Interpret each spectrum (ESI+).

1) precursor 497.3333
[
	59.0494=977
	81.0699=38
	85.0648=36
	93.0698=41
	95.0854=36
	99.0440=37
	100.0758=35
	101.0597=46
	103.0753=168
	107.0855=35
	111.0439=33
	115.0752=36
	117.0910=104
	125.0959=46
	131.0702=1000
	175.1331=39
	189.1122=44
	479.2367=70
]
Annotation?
Ion formula probably C24H49O10+. This scan alone may not settle the call. Elutes at 4.9 min.
Peak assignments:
59.0494: C3H7O+
93.0698: C7H9+
101.0597: C5H9O2+
103.0753: C5H11O2+
117.0910: C6H13O2+
125.0959: C8H13O+
131.0702: C6H11O3+
189.1122: C9H17O4+
Ranked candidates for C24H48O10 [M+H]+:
CC(O)COC(C)COC(C)COC(C)COC(C)COC(C)COC(C)COC(C)C(=O)O (in silico): 0.13
CC(O)COC(C)COC(C)COC(C)C(=O)OC(C)COC(C)COC(C)COC(C)CO: 0.04
CC(O)COC(C)COC(C)COC(C)COC(C)COC(C)COC(C)COCCC(=O)O: 0.03
not listed: 0.80

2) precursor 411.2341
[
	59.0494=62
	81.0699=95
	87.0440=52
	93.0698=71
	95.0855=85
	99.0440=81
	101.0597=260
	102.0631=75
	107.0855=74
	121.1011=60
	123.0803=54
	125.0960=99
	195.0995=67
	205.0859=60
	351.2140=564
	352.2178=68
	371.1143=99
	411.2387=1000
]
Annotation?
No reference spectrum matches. Tentative formulas, best first: C20H36NaO7+, score 0.15. Mass differences fit C2H4O2 to 351.2140. By mass alone: 125.0960 C8H13O+, 123.0803 C8H11O+, 121.1011 C9H13+, 107.0855 C8H11+, 101.0597 C5H9O2+, 99.0440 C5H7O2+, 95.0855 C7H11+, 93.0698 C7H9+, 87.0440 C4H7O2+, 81.0699 C6H9+, 59.0494 C3H7O+. Elutes at 5.0 min.

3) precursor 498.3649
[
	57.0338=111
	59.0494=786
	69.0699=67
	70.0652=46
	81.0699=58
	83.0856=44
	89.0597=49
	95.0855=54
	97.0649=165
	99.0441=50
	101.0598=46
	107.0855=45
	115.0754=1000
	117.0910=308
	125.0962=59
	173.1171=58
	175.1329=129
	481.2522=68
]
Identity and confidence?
Ion C24H52NO9+, likely [M+NH4]+ of C24H48O9; structure open. Elutes at 5.0 min.
Peak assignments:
57.0338: C3H5O+
59.0494: C3H7O+
69.0699: C5H9+
81.0699: C6H9+
83.0856: C6H11+
89.0597: C4H9O2+
95.0855: C7H11+
97.0649: C6H9O+
99.0441: C5H7O2+
101.0598: C5H9O2+
107.0855: C8H11+
115.0754: C6H11O2+
117.0910: C6H13O2+
125.0962: C8H13O+
173.1171: C9H17O3+
175.1329: C9H19O3+

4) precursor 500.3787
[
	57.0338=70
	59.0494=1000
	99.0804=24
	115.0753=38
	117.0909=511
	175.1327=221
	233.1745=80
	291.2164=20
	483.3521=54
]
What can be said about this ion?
[M+NH4]+ of C24H50O9, probably PPG (8), CC(O)COC(C)COC(C)COC(C)COC(C)COC(C)COC(C)COC(C)CO. Elutes at 4.8 min.
Peak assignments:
57.0338: C3H5O+
59.0494: C3H7O+
117.0909: C6H13O2+
175.1327: C9H19O3+
233.1745: C12H25O4+
483.3521: C24H51O9+ loss of NH3
Ranked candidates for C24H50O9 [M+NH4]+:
PPG (8), CC(O)COC(C)COC(C)COC(C)COC(C)COC(C)COC(C)COC(C)CO: 0.72
CC(O)COC(C)COC(C)COC(C)COCC(C)OCC(C)OCC(C)OCC(C)O: 0.06
not listed: 0.22

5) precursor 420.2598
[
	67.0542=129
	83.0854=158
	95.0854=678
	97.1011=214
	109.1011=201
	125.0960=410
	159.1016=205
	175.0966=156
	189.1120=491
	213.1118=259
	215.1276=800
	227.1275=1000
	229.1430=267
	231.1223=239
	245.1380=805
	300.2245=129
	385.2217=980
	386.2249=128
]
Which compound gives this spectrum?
Ion formula probably C20H38NO8+. Elutes at 4.8 min.
Peak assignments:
67.0542: C5H7+
83.0854: C6H11+
95.0854: C7H11+
97.1011: C7H13+
109.1011: C8H13+
125.0960: C8H13O+
159.1016: C8H15O3+
175.0966: C8H15O4+
189.1120: C9H17O4+
213.1118: C11H17O4+
215.1276: C11H19O4+
227.1275: C12H19O4+ loss of C8H19NO4
229.1430: C12H21O4+ loss of C8H17NO4
231.1223: C11H19O5+ loss of C9H19NO3
245.1380: C12H21O5+ loss of C8H17NO3
385.2217: C20H33O7+ loss of H2O + NH3

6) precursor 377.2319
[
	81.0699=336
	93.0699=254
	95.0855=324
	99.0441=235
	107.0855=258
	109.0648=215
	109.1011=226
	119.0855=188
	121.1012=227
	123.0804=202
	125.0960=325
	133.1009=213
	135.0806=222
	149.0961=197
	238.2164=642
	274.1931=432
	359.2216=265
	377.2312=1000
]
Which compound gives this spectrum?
Ion C22H33O5+, likely [M+H]+ of C22H32O5; structure open. This scan alone may not settle the call. Elutes at 5.0 min.
Peak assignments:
81.0699: C6H9+
93.0699: C7H9+
95.0855: C7H11+
99.0441: C5H7O2+
107.0855: C8H11+
109.0648: C7H9O+
109.1011: C8H13+
119.0855: C9H11+
121.1012: C9H13+
123.0804: C8H11O+
125.0960: C8H13O+
133.1009: C10H13+
135.0806: C9H11O+
149.0961: C10H13O+
274.1931: C18H26O2+•
359.2216: C22H31O4+ loss of H2O
377.2312: precursor

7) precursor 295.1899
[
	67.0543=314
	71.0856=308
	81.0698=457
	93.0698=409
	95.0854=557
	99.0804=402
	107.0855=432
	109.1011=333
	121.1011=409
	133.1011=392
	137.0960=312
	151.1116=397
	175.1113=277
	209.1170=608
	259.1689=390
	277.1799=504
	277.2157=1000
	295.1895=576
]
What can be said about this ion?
The ion is C17H27O4+. Elutes at 4.9 min.
Peak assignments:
67.0543: C5H7+
71.0856: C5H11+
81.0698: C6H9+
93.0698: C7H9+
95.0854: C7H11+
99.0804: C6H11O+ loss of C11H16O3
107.0855: C8H11+ loss of C9H16O4
109.1011: C8H13+ loss of C9H14O4
121.1011: C9H13+ loss of C8H14O4
133.1011: C10H13+ loss of C7H14O4
137.0960: C9H13O+ loss of C8H14O3
151.1116: C10H15O+ loss of C7H12O3
175.1113: C12H15O+ loss of C5H12O3
209.1170: C12H17O3+ loss of C5H10O
259.1689: C17H23O2+ loss of 2 H2O
277.1799: C17H25O3+ loss of H2O
295.1895: precursor

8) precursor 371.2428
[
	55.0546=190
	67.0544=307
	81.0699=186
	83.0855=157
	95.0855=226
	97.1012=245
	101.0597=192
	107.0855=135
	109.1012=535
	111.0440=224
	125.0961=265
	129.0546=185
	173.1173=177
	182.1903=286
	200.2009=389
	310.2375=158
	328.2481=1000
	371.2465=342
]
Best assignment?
Ion formula probably C20H35O6+. This scan alone may not settle the call. Elutes at 5.0 min.
Peak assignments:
55.0546: C4H7+
67.0544: C5H7+
81.0699: C6H9+
83.0855: C6H11+
95.0855: C7H11+
97.1012: C7H13+
101.0597: C5H9O2+
107.0855: C8H11+
109.1012: C8H13+
111.0440: C6H7O2+
125.0961: C8H13O+
129.0546: C6H9O3+
173.1173: C9H17O3+ loss of C11H18O3
371.2465: precursor

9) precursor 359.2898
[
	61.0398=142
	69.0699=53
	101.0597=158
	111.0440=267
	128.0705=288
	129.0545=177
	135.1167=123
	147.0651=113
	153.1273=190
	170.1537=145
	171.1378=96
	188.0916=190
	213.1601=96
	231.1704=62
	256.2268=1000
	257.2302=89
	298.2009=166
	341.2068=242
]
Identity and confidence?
Ion C19H39N2O4+, likely [M+H]+ of C19H38N2O4; structure open. This scan alone may not settle the call. Elutes at 4.9 min.
Peak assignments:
69.0699: C5H9+
101.0597: C5H9O2+
111.0440: C6H7O2+
128.0705: C6H10NO2+
129.0545: C6H9O3+
135.1167: C10H15+
147.0651: C6H11O4+
153.1273: C10H17O+
170.1537: C10H20NO+ loss of C9H19NO3
171.1378: C10H19O2+ loss of C9H20N2O2
188.0916: C8H14NO4+ loss of C11H25N
213.1601: C11H21N2O2+ loss of C8H18O2
231.1704: C11H23N2O3+ loss of C8H16O
256.2268: C15H30NO2+ loss of C4H9NO2

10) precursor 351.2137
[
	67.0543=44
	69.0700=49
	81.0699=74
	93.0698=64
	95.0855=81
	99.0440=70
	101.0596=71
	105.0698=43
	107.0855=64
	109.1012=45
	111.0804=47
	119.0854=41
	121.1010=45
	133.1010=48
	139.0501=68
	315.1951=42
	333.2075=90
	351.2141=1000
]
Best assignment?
Ion C18H32NaO5+, likely [M+Na]+ of C18H32O5; structure open. Another ion of the same compound would help confirm this. Elutes at 4.9 min.
Peak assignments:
67.0543: C5H7+
69.0700: C5H9+
81.0699: C6H9+
93.0698: C7H9+
95.0855: C7H11+
99.0440: C5H7O2+
101.0596: C5H9O2+
105.0698: C8H9+
107.0855: C8H11+
109.1012: C8H13+
111.0804: C7H11O+
119.0854: C9H11+
121.1010: C9H13+
133.1010: C10H13+
351.2141: precursor

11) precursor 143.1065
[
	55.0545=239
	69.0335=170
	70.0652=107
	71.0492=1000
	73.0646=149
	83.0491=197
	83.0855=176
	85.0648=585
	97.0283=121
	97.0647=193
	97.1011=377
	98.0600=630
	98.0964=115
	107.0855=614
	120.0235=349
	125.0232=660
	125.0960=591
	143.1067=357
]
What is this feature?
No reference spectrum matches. No confident formula. Mass differences fit H2O to 125.0960, 2 H2O to 107.0855, CH2O2 to 97.1011, C2H6O to 97.0647. By mass alone: 125.0960 C8H13O+, 98.0964 C6H12N+, 98.0600 C5H8NO+, 97.1011 C7H13+, 97.0647 C6H9O+, 85.0648 C5H9O+, 83.0855 C6H11+, 83.0491 C5H7O+, 73.0646 C4H9O+, 71.0492 C4H7O+, 70.0652 C4H8N+, 69.0335 C4H5O+, 55.0545 C4H7+. Elutes at 4.9 min.

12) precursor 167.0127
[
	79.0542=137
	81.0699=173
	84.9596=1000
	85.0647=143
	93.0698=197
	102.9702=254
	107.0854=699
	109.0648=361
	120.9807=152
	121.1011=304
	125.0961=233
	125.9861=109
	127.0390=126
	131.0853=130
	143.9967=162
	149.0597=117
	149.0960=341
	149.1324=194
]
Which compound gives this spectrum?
Likely inorganic or metal-containing ion. This scan alone may not settle the call. Elutes at 5.0 min.

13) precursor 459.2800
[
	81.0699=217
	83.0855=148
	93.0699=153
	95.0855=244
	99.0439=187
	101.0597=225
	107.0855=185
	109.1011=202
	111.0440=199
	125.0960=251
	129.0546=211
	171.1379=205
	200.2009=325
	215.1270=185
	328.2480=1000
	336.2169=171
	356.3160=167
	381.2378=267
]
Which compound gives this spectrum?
Ion formula probably C20H43O11+. The call may need more than this one scan. Elutes at 5.0 min.
Peak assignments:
81.0699: C6H9+
83.0855: C6H11+
93.0699: C7H9+
95.0855: C7H11+
99.0439: C5H7O2+
101.0597: C5H9O2+
107.0855: C8H11+
109.1011: C8H13+
111.0440: C6H7O2+
125.0960: C8H13O+
129.0546: C6H9O3+
171.1379: C10H19O2+
215.1270: C11H19O4+
Ranked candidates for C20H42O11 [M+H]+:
decaethylene glycol, OCCOCCOCCOCCOCCOCCOCCOCCOCCOCCO: 0.33
not listed: 0.67

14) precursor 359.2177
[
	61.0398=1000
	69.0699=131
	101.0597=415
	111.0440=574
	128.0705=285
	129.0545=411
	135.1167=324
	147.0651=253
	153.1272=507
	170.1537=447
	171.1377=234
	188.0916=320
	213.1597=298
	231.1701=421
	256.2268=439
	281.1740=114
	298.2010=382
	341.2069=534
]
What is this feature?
Ion formula probably C17H31N2O6+. The call may need more than this one scan. Elutes at 4.8 min.
Peak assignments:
69.0699: C5H9+
101.0597: C5H9O2+
111.0440: C6H7O2+
128.0705: C6H10NO2+
129.0545: C6H9O3+
135.1167: C10H15+
147.0651: C6H11O4+
153.1272: C10H17O+
170.1537: C10H20NO+ loss of C7H11NO5
171.1377: C10H19O2+ loss of C7H12N2O4
188.0916: C8H14NO4+ loss of C9H17NO2
213.1597: C11H21N2O2+ loss of C6H10O4
231.1701: C11H23N2O3+ loss of C6H8O3
256.2268: C15H30NO2+ loss of C2HNO4
281.1740: C16H25O4+ loss of CH6N2O2
298.2010: C16H28NO4+ loss of CH3NO2
341.2069: C17H29N2O5+ loss of H2O

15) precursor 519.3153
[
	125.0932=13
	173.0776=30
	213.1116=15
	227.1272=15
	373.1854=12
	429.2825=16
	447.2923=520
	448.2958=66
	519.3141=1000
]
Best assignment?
Ion C24H48NaO10+, likely [M+Na]+ of C24H48O10; structure open. Class: Carboxylic acids and derivatives. Elutes at 4.9 min.
Peak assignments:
173.0776: C6H14NaO4+
447.2923: C21H44NaO8+ loss of C3H4O2
519.3141: precursor
Ranked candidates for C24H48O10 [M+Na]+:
CC(O)COC(C)COC(C)COC(C)COC(C)COC(C)COC(C)COCCC(=O)O: 0.22
CC(O)COC(C)COC(C)COC(C)COC(C)COC(C)COC(C)COC(C)C(=O)O (in silico): 0.04
CCCCCCCOCCOCCOCCOCCOCCOCCOCCOCCC(=O)O: 0.03
CC(CO)OCC(C)OCC(C)OCC(C)OCC(C)OCC(C)OCC(C)OCCC(=O)O (in silico): 0.03
not listed: 0.68

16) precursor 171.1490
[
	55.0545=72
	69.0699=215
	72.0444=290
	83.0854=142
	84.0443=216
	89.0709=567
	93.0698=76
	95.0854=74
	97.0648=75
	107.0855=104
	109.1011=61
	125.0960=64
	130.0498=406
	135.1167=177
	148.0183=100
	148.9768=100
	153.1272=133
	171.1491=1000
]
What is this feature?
Ion C9H19N2O+, likely [M+H]+ of C9H18N2O; structure open. Elutes at 4.9 min.
Peak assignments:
55.0545: C4H7+ loss of C5H12N2O
69.0699: C5H9+ loss of C4H10N2O
72.0444: C3H6NO+ loss of C6H13N
83.0854: C6H11+ loss of C3H8N2O
84.0443: C4H6NO+ loss of C5H13N
89.0709: C3H9N2O+ loss of C6H10
93.0698: C7H9+ loss of C2H10N2O
95.0854: C7H11+ loss of C2H8N2O
97.0648: C6H9O+ loss of C3H10N2
107.0855: C8H11+ loss of CH8N2O
109.1011: C8H13+ loss of CH6N2O
125.0960: C8H13O+ loss of CH6N2
171.1491: precursor
Ranked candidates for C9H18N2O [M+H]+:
3-Cyclohexyl-1,1-dimethylurea, CN(C)C(=O)NC1CCCCC1: 0.14
not listed: 0.86

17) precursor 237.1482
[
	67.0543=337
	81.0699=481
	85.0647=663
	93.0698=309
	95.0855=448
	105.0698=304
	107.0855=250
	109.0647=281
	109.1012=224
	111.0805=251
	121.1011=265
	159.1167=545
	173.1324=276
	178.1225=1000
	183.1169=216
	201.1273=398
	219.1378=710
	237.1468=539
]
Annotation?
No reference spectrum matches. No confident formula. Mass differences fit H2O to 219.1378, 2 H2O to 201.1273, 3 H2O to 183.1169, CH2O2 + H2O to 173.1324. By mass alone: 173.1324 C13H17+, 159.1167 C12H15+, 121.1011 C9H13+, 111.0805 C7H11O+, 109.1012 C8H13+, 109.0647 C7H9O+, 107.0855 C8H11+, 105.0698 C8H9+, 95.0855 C7H11+, 93.0698 C7H9+, 85.0647 C5H9O+, 81.0699 C6H9+, 67.0543 C5H7+. Elutes at 4.9 min.

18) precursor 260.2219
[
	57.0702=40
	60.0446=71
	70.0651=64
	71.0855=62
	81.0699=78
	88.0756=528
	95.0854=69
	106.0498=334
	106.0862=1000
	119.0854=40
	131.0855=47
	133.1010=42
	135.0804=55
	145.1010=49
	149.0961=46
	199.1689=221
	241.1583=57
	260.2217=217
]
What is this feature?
[M+H]+ of C14H29NO3, probably N,N-bis(2-hydroxyethyl)decanamide, CCCCCCCCCC(=O)N(CCO)CCO. Elutes at 5.0 min.
Peak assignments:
57.0702: C4H9+ (piece *CCCC)
60.0446: C2H6NO+
70.0651: C4H8N+ loss of C10H22O3
71.0855: C5H11+ (piece *CCCCC)
81.0699: C6H9+ loss of C8H21NO3
88.0756: C4H10NO+ loss of C10H20O2
95.0854: C7H11+ loss of C7H19NO3
106.0498: C3H8NO3+ loss of C11H22
106.0862: C4H12NO2+ (piece *N(CCO)CCO)
131.0855: C10H11+ loss of C4H19NO3
133.1010: C10H13+ loss of C4H17NO3
135.0804: C9H11O+ loss of C5H19NO2
199.1689: C12H23O2+ loss of C2H7NO
260.2217: precursor
Ranked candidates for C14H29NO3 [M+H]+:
N,N-bis(2-hydroxyethyl)decanamide, CCCCCCCCCC(=O)N(CCO)CCO: 0.71
not listed: 0.29

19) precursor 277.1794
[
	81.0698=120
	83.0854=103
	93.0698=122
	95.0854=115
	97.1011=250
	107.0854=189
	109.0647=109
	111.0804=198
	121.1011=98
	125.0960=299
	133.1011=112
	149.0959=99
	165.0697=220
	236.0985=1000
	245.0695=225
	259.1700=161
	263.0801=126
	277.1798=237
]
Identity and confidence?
The ion is C17H25O3+. Elutes at 4.8 min.
Peak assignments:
81.0698: C6H9+ loss of C11H16O3
83.0854: C6H11+ loss of C11H14O3
93.0698: C7H9+ loss of C10H16O3
95.0854: C7H11+ loss of C10H14O3
97.1011: C7H13+ loss of C10H12O3
107.0854: C8H11+ loss of C9H14O3
109.0647: C7H9O+ loss of C10H16O2
111.0804: C7H11O+ loss of C10H14O2
121.1011: C9H13+ loss of C8H12O3
125.0960: C8H13O+ loss of C9H12O2
133.1011: C10H13+ loss of C7H12O3
149.0959: C10H13O+ loss of C7H12O2
259.1700: C17H23O2+ loss of H2O
277.1798: precursor
Ranked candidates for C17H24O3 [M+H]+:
13-Keto-8(14)-Podocarpen-18-oic acid, CC1(C(=O)O)CCCC2(C)C3CCC(=O)C=C3CCC12: 0.44
not listed: 0.56

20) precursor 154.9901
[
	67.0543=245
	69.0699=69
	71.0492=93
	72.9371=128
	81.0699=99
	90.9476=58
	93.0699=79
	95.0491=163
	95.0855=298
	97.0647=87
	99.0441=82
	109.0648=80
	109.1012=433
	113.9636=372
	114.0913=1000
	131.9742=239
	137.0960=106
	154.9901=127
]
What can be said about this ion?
Reads as iron adduct ion (FeC4H7N2O+). This scan alone may not settle the call. Elutes at 5.0 min.

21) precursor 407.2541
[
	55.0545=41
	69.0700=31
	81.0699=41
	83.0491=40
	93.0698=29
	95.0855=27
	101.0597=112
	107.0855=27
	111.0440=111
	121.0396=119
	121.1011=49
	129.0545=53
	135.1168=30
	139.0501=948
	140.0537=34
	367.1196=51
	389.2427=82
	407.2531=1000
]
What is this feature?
Ion C22H35N2O5+, likely [M+H]+ of C22H34N2O5; structure open. This scan alone may not settle the call. Elutes at 5.0 min.
Peak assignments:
55.0545: C4H7+
81.0699: C6H9+
83.0491: C5H7O+
101.0597: C5H9O2+
111.0440: C6H7O2+
121.0396: C6H5N2O+
121.1011: C9H13+
129.0545: C6H9O3+
139.0501: C6H7N2O2+
389.2427: C22H33N2O4+ loss of H2O
407.2531: precursor
Ranked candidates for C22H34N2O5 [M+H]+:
O=C(O)CCCCCCCCCCCCCCC(=O)Nc1ncccc1C(=O)O (in silico): 0.13
not listed: 0.87

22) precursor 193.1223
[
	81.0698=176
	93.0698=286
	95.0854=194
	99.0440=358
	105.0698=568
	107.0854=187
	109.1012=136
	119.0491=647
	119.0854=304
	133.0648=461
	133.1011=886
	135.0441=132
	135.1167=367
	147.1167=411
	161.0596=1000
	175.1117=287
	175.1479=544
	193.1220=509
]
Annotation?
The ion is C12H17O2+. Elutes at 4.9 min.
Peak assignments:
81.0698: C6H9+ loss of C6H8O2
93.0698: C7H9+ loss of C5H8O2
95.0854: C7H11+ loss of C5H6O2
99.0440: C5H7O2+ loss of C7H10
105.0698: C8H9+ loss of C4H8O2
107.0854: C8H11+ loss of C4H6O2
109.1012: C8H13+ loss of C4H4O2
119.0491: C8H7O+ loss of C4H10O
119.0854: C9H11+ loss of C3H6O2
133.0648: C9H9O+ loss of C3H8O
133.1011: C10H13+ loss of C2H4O2
135.0441: C8H7O2+ loss of C4H10
135.1167: C10H15+ loss of C2H2O2
147.1167: C11H15+ loss of CH2O2
175.1117: C12H15O+ loss of H2O
193.1220: precursor

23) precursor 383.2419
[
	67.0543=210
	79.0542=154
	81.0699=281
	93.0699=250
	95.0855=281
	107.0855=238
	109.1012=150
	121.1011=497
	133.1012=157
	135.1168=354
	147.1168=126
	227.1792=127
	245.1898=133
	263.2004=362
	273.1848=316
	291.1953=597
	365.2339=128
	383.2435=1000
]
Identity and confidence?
Ion formula probably C21H35O6+. Elutes at 5.0 min.
Peak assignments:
67.0543: C5H7+
79.0542: C6H7+
81.0699: C6H9+
93.0699: C7H9+
95.0855: C7H11+
107.0855: C8H11+
109.1012: C8H13+
121.1011: C9H13+
133.1012: C10H13+
135.1168: C10H15+
147.1168: C11H15+
245.1898: C17H25O+ loss of C4H10O5
263.2004: C17H27O2+ loss of C4H8O4
273.1848: C18H25O2+ loss of C3H10O4
291.1953: C18H27O3+ loss of C3H8O3
383.2435: precursor

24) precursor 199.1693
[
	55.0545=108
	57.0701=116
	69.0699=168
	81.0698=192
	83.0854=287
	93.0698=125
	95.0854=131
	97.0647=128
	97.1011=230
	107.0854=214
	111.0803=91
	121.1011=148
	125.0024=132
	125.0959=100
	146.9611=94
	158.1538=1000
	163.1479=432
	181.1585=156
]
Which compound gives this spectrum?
The ion is C12H23O2+. Elutes at 4.9 min.
Peak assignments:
55.0545: C4H7+ loss of C8H16O2
57.0701: C4H9+ loss of C8H14O2
69.0699: C5H9+ loss of C7H14O2
81.0698: C6H9+ loss of C6H14O2
83.0854: C6H11+ loss of C6H12O2
93.0698: C7H9+ loss of C5H14O2
95.0854: C7H11+ loss of C5H12O2
97.0647: C6H9O+ loss of C6H14O
97.1011: C7H13+ loss of C5H10O2
107.0854: C8H11+ loss of C4H12O2
111.0803: C7H11O+ loss of C5H12O
121.1011: C9H13+ loss of C3H10O2
125.0959: C8H13O+ loss of C4H10O
163.1479: C12H19+ loss of 2 H2O
181.1585: C12H21O+ loss of H2O

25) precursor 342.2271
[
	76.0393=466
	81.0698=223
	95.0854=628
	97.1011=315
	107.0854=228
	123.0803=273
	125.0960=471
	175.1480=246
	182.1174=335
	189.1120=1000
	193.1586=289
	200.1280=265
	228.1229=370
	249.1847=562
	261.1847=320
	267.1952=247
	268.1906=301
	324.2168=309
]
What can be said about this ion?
Tentatively the lipid FA 16:2;O2 amide of glycine (C18H31NO5, [M+H]+). Elutes at 4.9 min.
Peak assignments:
76.0393: C2H6NO2+
81.0698: C6H9+
95.0854: C7H11+
97.1011: C7H13+
107.0854: C8H11+
123.0803: C8H11O+
125.0960: C8H13O+
175.1480: C13H19+ loss of C5H13NO5
182.1174: C10H16NO2+ loss of C8H16O3
189.1120: C9H17O4+ loss of C9H15NO
193.1586: C13H21O+ loss of C5H11NO4
200.1280: C10H18NO3+ loss of C8H14O2
228.1229: C11H18NO4+ loss of C7H14O
249.1847: C16H25O2+ loss of C2H7NO3
261.1847: C17H25O2+ loss of CH7NO3
267.1952: C16H27O3+ loss of C2H5NO2
268.1906: C15H26NO3+ loss of C3H6O2
324.2168: C18H30NO4+ loss of H2O

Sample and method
Source given for the study: built environment
MS platform: Q Exactive
Sample metadata: surface location: stair_handrail; material: metal surface swab; method: C18 positive ESI Q Exactive Plus; extract: 50% ethanol; setting: office building
Project: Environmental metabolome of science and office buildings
